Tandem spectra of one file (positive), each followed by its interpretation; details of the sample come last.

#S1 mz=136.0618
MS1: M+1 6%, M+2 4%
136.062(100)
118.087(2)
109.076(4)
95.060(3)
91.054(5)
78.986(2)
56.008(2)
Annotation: Best ion formula, uncertain: C5H6N5+. Eluted at 5.0 min. CE 40.

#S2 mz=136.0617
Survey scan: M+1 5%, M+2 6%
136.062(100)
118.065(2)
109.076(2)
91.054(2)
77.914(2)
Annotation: Best ion formula, uncertain: C5H6N5+. Eluted at 4.8 min. CE 40.

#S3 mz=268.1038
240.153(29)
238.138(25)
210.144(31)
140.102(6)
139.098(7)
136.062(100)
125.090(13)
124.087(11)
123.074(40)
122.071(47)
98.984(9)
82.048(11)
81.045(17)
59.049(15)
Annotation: Best ion formula, uncertain: C10H14N5O4+. The spectrum may be mixed. Eluted at 5.0 min. CE 40.
Annotated peaks: 59.049 C3H7O+; 81.045 C4H5N2+; 122.071 C6H8N3+; 124.087 C6H10N3+; 136.062 C5H6N5+; 139.098 C6H11N4+

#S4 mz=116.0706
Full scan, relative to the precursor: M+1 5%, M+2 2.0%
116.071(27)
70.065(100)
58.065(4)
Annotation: [M+H]+ of C5H9NO2; probably Proline, O=C(O)C1CCCN1 or a near isomer. Class: Carboxylic acids and derivatives. Eluted at 5.3 min. CE 40.
Annotated peaks: 58.065 C3H8N+ (C2H2O2 lost); 70.065 C4H8N+ (CH2O2 lost); 116.071 C5H10NO2+ (precursor)
Chance of each structure for C5H9NO2 [M+H]+: Proline, O=C(O)C1CCCN1, p=49%; none of these, p=51%

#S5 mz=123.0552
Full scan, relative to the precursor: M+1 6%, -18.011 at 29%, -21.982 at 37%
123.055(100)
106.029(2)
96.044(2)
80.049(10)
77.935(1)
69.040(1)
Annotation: [M+H]+ of C6H6N2O; probably Nicotinamide, NC(=O)c1cccnc1 or a near isomer. Class: Pyridines and derivatives. Eluted at 4.7 min. CE 40.
Annotated peaks: 80.049 C5H6N+ (HNCO lost); 96.044 C5H6NO+ (HCN lost); 106.029 C6H4NO+ (NH3 lost); 123.055 C6H7N2O+ (precursor)
Chance of each structure for C6H6N2O [M+H]+: Nicotinamide, NC(=O)c1cccnc1, p=46%; none of these, p=54%

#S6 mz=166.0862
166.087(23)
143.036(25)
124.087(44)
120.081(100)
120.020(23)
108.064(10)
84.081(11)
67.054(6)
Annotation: [M+H]+ of C9H11NO2; probably Phenylalanine, NC(Cc1ccccc1)C(=O)O or a near isomer. The spectrum may be mixed. Eluted at 5.0 min. CE 40.
Annotated peaks: 67.054 C5H7+ (C4H5NO2 lost); 84.081 C5H10N+ (C4H2O2 lost); 120.020 C7H4O2+•; 120.081 C8H10N+ (CH2O2 lost); 166.087 C9H12NO2+ (precursor)
Chance of each structure for C9H11NO2 [M+H]+: Phenylalanine, NC(Cc1ccccc1)C(=O)O, p=45%; none of these, p=55%

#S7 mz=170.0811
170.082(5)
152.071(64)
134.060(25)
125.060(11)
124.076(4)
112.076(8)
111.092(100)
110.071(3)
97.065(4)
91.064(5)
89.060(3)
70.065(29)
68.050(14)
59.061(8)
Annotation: The ion is C8H12NO3+. Class: Pyridines and derivatives. The spectrum may be mixed. Eluted at 4.7 min. CE 40.
Annotated peaks: 68.050 C4H6N+; 70.065 C4H8N+; 112.076 C6H10NO+ (C2H2O2 lost); 125.060 C7H9O2+ (CH3NO lost); 134.060 C8H8NO+ (2 H2O lost); 152.071 C8H10NO2+ (H2O lost); 170.082 C8H12NO3+ (precursor)

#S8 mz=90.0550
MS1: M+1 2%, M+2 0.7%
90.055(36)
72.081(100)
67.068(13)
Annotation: The ion is C3H8NO2+. A better scan would help confirm this. Much of the strong signal is not assigned to this ion. Eluted at 4.9 min. CE 40.

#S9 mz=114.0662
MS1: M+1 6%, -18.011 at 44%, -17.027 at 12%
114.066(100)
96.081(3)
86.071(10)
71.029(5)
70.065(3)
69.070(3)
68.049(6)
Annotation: Tentatively Creatinine, CN1CC(=O)NC1=N or a related isomer (C4H7N3O, [M+H]+). Eluted at 4.9 min. CE 40.

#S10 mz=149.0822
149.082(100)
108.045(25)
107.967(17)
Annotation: Best ion formula, uncertain: C7H9N4+. A better scan would help confirm this. The spectrum may be mixed. Eluted at 5.1 min. CE 40.

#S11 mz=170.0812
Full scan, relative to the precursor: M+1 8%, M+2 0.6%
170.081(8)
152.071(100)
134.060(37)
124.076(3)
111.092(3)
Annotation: [M+H]+ of C8H11NO3; probably pyridoxine, Cc1ncc(CO)c(CO)c1O or a near isomer. Eluted at 4.9 min. CE 40.
Annotated peaks: 134.060 C8H8NO+ (2 H2O lost); 152.071 C8H10NO2+ (H2O lost); 170.081 C8H12NO3+ (precursor)
Chance of each structure for C8H11NO3 [M+H]+: pyridoxine, Cc1ncc(CO)c(CO)c1O, p=46%; none of these, p=54%

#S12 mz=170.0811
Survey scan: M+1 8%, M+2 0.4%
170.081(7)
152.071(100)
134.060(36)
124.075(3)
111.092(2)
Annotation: [M+H]+ of C8H11NO3; probably pyridoxine, Cc1ncc(CO)c(CO)c1O or a near isomer. Class: Pyridines and derivatives. Eluted at 5.3 min. CE 40.
Annotated peaks: 134.060 C8H8NO+ (2 H2O lost); 152.071 C8H10NO2+ (H2O lost); 170.081 C8H12NO3+ (precursor)
Chance of each structure for C8H11NO3 [M+H]+: pyridoxine, Cc1ncc(CO)c(CO)c1O, p=46%; none of these, p=54%

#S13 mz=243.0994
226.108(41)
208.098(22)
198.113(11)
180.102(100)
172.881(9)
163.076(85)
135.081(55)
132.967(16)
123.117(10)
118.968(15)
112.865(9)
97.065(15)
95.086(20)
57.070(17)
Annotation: Ion C8H20O6P+, likely [M+H]+ of C8H19O6P; structure open. Much of the strong signal is not assigned to this ion. The spectrum may be mixed. Eluted at 5.3 min. CE 40.

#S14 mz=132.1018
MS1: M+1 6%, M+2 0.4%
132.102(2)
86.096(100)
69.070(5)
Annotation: Tentatively Isoleucine, CCC(C)C(N)C(=O)O or a related isomer (C6H13NO2, [M+H]+). Eluted at 4.9 min. CE 40.
Annotated peaks: 69.070 C5H9+ (CH5NO2 lost); 86.096 C5H12N+ (CH2O2 lost); 132.102 C6H14NO2+ (precursor)
Chance of each structure for C6H13NO2 [M+H]+: Isoleucine, CCC(C)C(N)C(=O)O, p=32%; Leucine, CC(C)CC(N)C(=O)O, p=9%; Norleucine, CCCCC(N)C(=O)O, p=3%; none of these, p=56%

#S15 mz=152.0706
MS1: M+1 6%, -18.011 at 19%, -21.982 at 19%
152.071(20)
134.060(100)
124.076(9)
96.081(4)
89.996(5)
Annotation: The ion is C8H10NO2+. Eluted at 5.2 min. CE 40.
Annotated peaks: 96.081 C6H10N+ (C2O2 lost); 124.076 C7H10NO+ (CO lost); 134.060 C8H8NO+ (H2O lost); 152.071 C8H10NO2+ (precursor)
Chance of each structure for C8H11NO3 [M+H-H2O]+: pyridoxine, Cc1ncc(CO)c(CO)c1O, p=30%; none of these, p=70%

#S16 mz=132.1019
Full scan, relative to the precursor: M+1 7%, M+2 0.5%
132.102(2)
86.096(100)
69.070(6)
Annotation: Tentatively Isoleucine, CCC(C)C(N)C(=O)O or a related isomer (C6H13NO2, [M+H]+). Class: Carboxylic acids and derivatives. Eluted at 5.2 min. CE 40.
Annotated peaks: 69.070 C5H9+ (CH5NO2 lost); 86.096 C5H12N+ (CH2O2 lost); 132.102 C6H14NO2+ (precursor)
Chance of each structure for C6H13NO2 [M+H]+: Isoleucine, CCC(C)C(N)C(=O)O, p=32%; Leucine, CC(C)CC(N)C(=O)O, p=9%; Norleucine, CCCCC(N)C(=O)O, p=3%; none of these, p=56%

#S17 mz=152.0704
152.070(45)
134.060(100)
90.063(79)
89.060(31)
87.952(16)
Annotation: Ion C8H10NO2+, likely [M+H]+ of C8H9NO2; structure open. The spectrum may be mixed. Eluted at 4.8 min. CE 40.

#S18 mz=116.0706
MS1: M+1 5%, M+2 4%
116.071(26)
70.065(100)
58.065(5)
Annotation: [M+H]+ of C5H9NO2; probably Proline, O=C(O)C1CCCN1 or a near isomer. Class: Carboxylic acids and derivatives. Eluted at 5.1 min. CE 40.
Annotated peaks: 58.065 C3H8N+ (C2H2O2 lost); 70.065 C4H8N+ (CH2O2 lost); 116.071 C5H10NO2+ (precursor)
Chance of each structure for C5H9NO2 [M+H]+: Proline, O=C(O)C1CCCN1, p=49%; none of these, p=51%

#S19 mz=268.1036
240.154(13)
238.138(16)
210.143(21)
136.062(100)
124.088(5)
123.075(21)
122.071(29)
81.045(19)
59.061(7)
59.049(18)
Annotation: Tentatively Adenosine, Nc1ncnc2c1ncn2C1OC(CO)C(O)C1O or a related isomer (C10H13N5O4, [M+H]+). The spectrum may be mixed. Eluted at 5.2 min. CE 40.
Annotated peaks: 59.049 C3H7O+; 59.061 C2H7N2+; 81.045 C4H5N2+; 122.071 C6H8N3+; 124.088 C6H10N3+; 136.062 C5H6N5+
Chance of each structure for C10H13N5O4 [M+H]+: Adenosine, Nc1ncnc2c1ncn2C1OC(CO)C(O)C1O, p=21%; none of these, p=79%

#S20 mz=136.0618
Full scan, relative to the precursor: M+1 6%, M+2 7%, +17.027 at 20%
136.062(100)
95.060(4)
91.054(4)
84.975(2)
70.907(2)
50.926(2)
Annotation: Best ion formula, uncertain: C5H6N5+. May be an in-source fragment. Eluted at 5.2 min. CE 40.

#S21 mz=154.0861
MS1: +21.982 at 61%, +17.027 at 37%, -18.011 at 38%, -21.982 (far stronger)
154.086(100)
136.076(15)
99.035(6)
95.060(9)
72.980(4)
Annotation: Ion C8H12NO2+, likely [M+H]+ of C8H11NO2; structure open. Eluted at 5.0 min. CE 40.

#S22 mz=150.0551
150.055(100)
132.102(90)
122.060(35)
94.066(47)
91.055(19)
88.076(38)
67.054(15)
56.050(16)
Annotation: The ion is C8H8NO2+. The spectrum may be mixed. Eluted at 5.2 min. CE 40.

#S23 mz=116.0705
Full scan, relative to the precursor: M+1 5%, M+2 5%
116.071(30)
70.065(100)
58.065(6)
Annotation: [M+H]+ of C5H9NO2; probably Proline, O=C(O)C1CCCN1 or a near isomer. Class: Carboxylic acids and derivatives. Eluted at 4.7 min. CE 40.
Annotated peaks: 58.065 C3H8N+ (C2H2O2 lost); 70.065 C4H8N+ (CH2O2 lost); 116.071 C5H10NO2+ (precursor)
Chance of each structure for C5H9NO2 [M+H]+: Proline, O=C(O)C1CCCN1, p=49%; none of these, p=51%

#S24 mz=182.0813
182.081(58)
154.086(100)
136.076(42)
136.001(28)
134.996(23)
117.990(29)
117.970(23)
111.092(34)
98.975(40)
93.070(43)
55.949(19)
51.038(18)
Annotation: The ion is C9H12NO3+. The spectrum may be mixed. Eluted at 4.9 min. CE 40.

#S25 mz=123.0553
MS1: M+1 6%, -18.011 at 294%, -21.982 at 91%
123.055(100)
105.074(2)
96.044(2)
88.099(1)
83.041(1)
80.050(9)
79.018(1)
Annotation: Tentatively Nicotinamide, NC(=O)c1cccnc1 or a related isomer (C6H6N2O, [M+H]+). Eluted at 5.1 min. CE 40.
Annotated peaks: 79.018 C5H3O+ (CH4N2 lost); 80.050 C5H6N+ (HNCO lost); 96.044 C5H6NO+ (HCN lost); 123.055 C6H7N2O+ (precursor)
Chance of each structure for C6H6N2O [M+H]+: Nicotinamide, NC(=O)c1cccnc1, p=45%; Isonicotinamide, NC(=O)c1ccncc1, p=3%; none of these, p=52%

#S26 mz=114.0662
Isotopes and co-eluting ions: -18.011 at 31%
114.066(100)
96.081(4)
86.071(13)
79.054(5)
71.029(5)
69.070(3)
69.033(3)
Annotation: Ion C4H8N3O+, likely [M+H]+ of C4H7N3O; structure open. Eluted at 5.3 min. CE 40.

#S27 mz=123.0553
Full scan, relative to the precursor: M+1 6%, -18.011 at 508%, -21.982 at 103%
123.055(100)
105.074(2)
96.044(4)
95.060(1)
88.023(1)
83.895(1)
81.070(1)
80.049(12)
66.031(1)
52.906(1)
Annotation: Tentatively Nicotinamide, NC(=O)c1cccnc1 or a related isomer (C6H6N2O, [M+H]+). Class: Pyridines and derivatives. Eluted at 5.3 min. CE 40.
Annotated peaks: 80.049 C5H6N+ (HNCO lost); 95.060 C5H7N2+ (CO lost); 96.044 C5H6NO+ (HCN lost); 123.055 C6H7N2O+ (precursor)
Chance of each structure for C6H6N2O [M+H]+: Nicotinamide, NC(=O)c1cccnc1, p=44%; Isonicotinamide, NC(=O)c1ccncc1, p=5%; none of these, p=51%

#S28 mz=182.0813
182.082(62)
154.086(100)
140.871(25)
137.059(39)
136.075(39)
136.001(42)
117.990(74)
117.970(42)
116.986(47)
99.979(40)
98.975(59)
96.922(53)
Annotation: Best ion formula, uncertain: C9H12NO3+. A better scan would help confirm this. Much of the strong signal is not assigned to this ion. The spectrum may be mixed. Eluted at 5.2 min. CE 40.

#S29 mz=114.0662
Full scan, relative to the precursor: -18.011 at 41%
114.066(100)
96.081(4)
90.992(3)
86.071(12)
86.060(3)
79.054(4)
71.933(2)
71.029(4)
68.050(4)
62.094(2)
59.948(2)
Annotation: The ion is C4H8N3O+. A better scan would help confirm this. Eluted at 5.1 min. CE 40.

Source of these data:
Sample origin: Mus musculus
Acquired on: Thermo Q Exactive Plus Orbitrap
Preparation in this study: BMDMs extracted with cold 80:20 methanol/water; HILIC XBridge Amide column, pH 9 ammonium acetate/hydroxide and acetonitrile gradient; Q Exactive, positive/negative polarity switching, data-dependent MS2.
Run details: genotype: wild type; treatment: IL-4; material: bone marrow-derived macrophages; dose: 20 ng/mL; time: 16 hours
Study: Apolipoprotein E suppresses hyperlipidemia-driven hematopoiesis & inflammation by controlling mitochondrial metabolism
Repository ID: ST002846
